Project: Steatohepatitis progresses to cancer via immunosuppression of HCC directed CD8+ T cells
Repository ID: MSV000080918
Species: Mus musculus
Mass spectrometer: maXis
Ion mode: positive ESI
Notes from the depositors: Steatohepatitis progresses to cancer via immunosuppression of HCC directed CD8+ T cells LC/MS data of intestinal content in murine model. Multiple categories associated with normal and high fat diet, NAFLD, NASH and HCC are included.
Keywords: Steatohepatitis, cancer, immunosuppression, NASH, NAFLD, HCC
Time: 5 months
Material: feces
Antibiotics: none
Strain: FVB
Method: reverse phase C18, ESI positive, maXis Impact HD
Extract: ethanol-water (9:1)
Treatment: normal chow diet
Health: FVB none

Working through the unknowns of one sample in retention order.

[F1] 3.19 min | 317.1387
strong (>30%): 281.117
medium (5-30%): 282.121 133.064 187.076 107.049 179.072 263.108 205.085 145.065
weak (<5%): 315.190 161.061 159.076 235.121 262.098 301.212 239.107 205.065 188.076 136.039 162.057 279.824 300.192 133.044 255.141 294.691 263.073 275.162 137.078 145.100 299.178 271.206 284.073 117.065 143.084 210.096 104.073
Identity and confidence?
Likely formula C18H20O5 ([M+H]+, ion C18H21O5+). This scan alone may not settle the call. (p = 0.78).
Assigned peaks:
  107.049 C7H7O+
  133.064 C9H9O+
  145.065 C10H9O+
  161.061 C10H9O2+
  187.076 C12H11O2+
  205.085 C12H13O3+
  281.117 C18H17O3+ (2 H2O lost)

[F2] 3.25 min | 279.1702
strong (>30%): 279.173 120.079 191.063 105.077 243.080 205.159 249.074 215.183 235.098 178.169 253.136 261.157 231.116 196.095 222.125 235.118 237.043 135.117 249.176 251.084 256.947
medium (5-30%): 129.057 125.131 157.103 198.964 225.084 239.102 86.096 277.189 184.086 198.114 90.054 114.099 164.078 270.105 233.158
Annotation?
Best ion formula, uncertain: C15H23N2O3+.

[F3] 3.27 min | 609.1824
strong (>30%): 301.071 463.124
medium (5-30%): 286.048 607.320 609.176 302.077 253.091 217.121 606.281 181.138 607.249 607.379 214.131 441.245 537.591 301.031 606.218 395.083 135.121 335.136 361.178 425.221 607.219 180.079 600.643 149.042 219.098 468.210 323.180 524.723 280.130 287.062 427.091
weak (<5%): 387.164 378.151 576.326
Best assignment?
Tentatively Diosmin, COc1ccc(-c2cc(=O)c3c(O)cc(OC4OC(COC5OC(C)C(O)C(O)C5O)C(O)C(O)C4O)cc3o2)cc1O or a related isomer (C28H32O15, [M+H]+). Class: Flavonoids. (p = 0.56).
Candidates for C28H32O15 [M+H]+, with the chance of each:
  Diosmin, COc1ccc(-c2cc(=O)c3c(O)cc(OC4OC(COC5OC(C)C(O)C(O)C5O)C(O)C(O)C4O)cc3o2)cc1O: 0.22
  none of these: 0.78
Assigned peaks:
  253.091 C9H17O8+
  286.048 C15H10O6+•
  287.062 C8H15O11+
  301.071 C16H13O6+
  323.180 C25H23+
  387.164 C18H27O9+
  395.083 C14H19O13+
  463.124 C22H23O11+
  609.176 precursor
